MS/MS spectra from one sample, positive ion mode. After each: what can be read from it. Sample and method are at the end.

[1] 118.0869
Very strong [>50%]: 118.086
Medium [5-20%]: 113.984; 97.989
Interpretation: Ion formula probably C5H12NO2+. This scan alone may not settle the call. It comes off at 368 s.

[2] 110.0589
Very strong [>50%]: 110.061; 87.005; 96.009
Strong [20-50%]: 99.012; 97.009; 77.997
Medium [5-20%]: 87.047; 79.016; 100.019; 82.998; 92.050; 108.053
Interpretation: Ion formula probably C6H8NO+. Much of the strong signal is not assigned to this ion. It comes off at 376 s.

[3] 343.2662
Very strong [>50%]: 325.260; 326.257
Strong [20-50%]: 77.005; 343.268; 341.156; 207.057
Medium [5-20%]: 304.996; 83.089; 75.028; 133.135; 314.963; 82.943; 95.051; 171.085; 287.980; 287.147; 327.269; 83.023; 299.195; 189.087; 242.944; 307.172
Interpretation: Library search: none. No confident formula. Low-mass fragments fit 83.023 C3H3N2O+. It comes off at 377 s.

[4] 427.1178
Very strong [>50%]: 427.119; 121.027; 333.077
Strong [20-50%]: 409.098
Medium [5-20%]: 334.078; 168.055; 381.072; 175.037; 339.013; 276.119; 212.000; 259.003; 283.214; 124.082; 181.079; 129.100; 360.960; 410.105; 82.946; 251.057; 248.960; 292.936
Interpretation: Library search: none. No confident formula. Low-mass fragments fit 168.055 C10H6N3+. It comes off at 382 s.

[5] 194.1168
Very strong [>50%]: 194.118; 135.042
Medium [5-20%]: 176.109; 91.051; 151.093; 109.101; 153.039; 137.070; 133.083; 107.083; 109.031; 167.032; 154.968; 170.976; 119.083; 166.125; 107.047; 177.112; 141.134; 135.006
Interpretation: Ion formula probably C11H16NO2+. This scan alone may not settle the call. It comes off at 389 s.

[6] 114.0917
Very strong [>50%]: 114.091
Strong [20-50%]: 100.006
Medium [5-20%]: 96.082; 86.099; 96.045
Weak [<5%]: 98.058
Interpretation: Ion formula probably C6H12NO+. It comes off at 389 s.

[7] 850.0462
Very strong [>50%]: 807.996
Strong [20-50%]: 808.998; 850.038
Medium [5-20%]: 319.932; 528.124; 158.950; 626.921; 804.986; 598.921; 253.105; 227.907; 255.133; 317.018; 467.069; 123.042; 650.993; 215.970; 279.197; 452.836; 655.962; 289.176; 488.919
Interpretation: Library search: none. No confident formula. Neutral losses: C3H6 to 807.996, C2H7N to 804.986. It comes off at 394 s.

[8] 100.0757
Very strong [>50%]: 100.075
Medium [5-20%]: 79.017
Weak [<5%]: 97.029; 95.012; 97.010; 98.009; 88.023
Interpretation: Ion formula probably C5H10NO+. It comes off at 396 s.

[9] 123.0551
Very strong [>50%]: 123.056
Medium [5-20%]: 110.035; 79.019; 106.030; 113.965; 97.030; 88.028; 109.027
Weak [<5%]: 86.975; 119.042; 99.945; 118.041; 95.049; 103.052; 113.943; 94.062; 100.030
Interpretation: Ion formula probably C6H7N2O+. It comes off at 404 s.

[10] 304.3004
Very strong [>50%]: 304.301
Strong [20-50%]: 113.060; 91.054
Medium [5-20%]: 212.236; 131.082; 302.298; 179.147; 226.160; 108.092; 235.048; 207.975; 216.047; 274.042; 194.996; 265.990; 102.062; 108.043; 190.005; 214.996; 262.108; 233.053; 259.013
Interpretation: Ion formula probably C21H38N+. It comes off at 410 s.

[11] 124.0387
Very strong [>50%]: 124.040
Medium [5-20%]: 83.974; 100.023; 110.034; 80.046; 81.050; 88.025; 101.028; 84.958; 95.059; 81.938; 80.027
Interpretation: Ion formula probably C6H6NO2+. This scan alone may not settle the call. It comes off at 410 s.

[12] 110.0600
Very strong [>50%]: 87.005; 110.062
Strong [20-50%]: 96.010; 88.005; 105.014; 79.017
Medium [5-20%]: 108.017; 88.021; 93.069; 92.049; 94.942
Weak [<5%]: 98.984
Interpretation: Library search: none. No confident formula. Neutral losses: CH5N to 79.017. Low-mass fragments fit 92.049 C6H6N+, 79.017 C5H3O+. It comes off at 411 s.

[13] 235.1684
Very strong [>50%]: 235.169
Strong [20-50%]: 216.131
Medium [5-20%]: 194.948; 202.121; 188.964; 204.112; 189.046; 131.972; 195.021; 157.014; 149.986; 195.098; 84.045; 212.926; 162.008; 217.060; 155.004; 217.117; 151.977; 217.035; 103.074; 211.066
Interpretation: Ion formula probably C15H23O2+. This scan alone may not settle the call. It comes off at 423 s.

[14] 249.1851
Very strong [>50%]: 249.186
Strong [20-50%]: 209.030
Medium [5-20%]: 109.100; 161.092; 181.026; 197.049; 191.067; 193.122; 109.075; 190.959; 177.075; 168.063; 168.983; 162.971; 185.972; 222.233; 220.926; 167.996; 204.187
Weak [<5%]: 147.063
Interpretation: Ion formula probably C16H25O2+. The call may need more than this one scan. Much of the strong signal is not assigned to this ion. It comes off at 426 s.

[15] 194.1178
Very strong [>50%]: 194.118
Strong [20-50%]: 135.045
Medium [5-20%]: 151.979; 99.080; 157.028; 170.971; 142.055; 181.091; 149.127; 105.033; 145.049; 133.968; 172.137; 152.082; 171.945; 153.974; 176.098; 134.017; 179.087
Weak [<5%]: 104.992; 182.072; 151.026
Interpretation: Ion formula probably C11H16NO2+. It comes off at 427 s.

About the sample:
Instrument: maXis 4G
Method: maXis 4G LC-MS
Run type: blank
Study: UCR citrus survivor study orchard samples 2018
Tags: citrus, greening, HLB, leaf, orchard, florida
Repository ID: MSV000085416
